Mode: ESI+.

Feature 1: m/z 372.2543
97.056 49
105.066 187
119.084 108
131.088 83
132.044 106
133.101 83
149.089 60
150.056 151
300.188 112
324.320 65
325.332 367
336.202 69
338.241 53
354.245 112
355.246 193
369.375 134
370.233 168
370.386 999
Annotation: Best ion formula, uncertain: C23H34NO3+. Much of the strong signal is not assigned to this ion. Observed at 1335 s.

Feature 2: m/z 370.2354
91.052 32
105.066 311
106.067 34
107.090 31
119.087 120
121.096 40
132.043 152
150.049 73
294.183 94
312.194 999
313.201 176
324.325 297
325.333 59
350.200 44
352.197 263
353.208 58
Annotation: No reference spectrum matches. Tentative formulas, best first: C18H32N3O5+ (score 0.39, explains 74%). Observed at 1345 s.

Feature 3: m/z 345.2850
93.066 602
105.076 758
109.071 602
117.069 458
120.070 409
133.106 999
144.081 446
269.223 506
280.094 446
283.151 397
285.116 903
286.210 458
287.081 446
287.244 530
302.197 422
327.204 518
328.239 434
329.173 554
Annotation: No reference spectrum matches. No confident formula. Precursor loses C3H9N to 286.210. Observed at 1338 s.

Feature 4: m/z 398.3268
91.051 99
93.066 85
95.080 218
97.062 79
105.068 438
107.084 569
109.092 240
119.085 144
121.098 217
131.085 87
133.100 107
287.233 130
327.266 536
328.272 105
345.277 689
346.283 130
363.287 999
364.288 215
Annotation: Best ion formula, uncertain: C23H44NO4+. Estimated probability 0.84. Observed at 1349 s.
Assigned peaks: 363.287: C23H39O3+ (loss of H2O + NH3) | 345.277: C23H37O2+ (loss of 2 H2O + NH3) | 327.266: C23H35O+ (loss of H9NO3) | 287.233: C20H31O+ | 133.100: C10H13+ | 131.085: C10H11+ | 119.085: C9H11+ | 107.084: C8H11+ | 105.068: C8H9+

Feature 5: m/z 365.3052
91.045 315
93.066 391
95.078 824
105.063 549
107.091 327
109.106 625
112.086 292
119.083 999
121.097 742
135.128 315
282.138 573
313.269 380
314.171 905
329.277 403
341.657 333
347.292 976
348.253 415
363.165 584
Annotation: Best ion formula, uncertain: C23H41O3+. Much of the strong signal is not assigned to this ion. Observed at 1337 s.

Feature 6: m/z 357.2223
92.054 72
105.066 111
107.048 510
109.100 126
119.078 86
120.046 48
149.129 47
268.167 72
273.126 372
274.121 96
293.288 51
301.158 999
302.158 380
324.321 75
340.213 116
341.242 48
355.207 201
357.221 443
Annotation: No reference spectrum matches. Tentative formulas, best first: C18H33N2O3S+ (score 0.09, explains 64%). Precursor loses C4H8 to 301.158. Observed at 1340 s.

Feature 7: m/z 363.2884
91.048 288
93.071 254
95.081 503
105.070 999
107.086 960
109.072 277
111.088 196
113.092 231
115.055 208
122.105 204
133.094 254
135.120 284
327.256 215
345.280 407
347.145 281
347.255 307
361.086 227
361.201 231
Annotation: Best ion formula, uncertain: C23H39O3+. Much of the strong signal is not assigned to this ion. Observed at 1348 s.

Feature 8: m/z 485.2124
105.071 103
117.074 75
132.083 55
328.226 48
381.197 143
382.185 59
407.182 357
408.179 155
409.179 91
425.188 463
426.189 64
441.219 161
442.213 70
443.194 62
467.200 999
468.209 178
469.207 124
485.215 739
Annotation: Best ion formula, uncertain: C25H34NaO8+. Estimated probability 0.56. Observed at 1345 s.
Assigned peaks: 485.215: C25H34NaO8+ precursor | 467.200: C25H32NaO7+ (loss of H2O) | 441.219: C24H34NaO6+ (loss of CO2) | 425.188: C23H30NaO6+ (loss of C2H4O2) | 105.071: C8H9+

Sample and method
Organism: Streptomyces
MS platform: micrOTOF-Q II
Medium: A1 liquid medium
Method: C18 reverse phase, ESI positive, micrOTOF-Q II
Insecticidal activity class: C
Material: bacterial culture extract
Setting: deep sea
Extract: ethyl acetate
Data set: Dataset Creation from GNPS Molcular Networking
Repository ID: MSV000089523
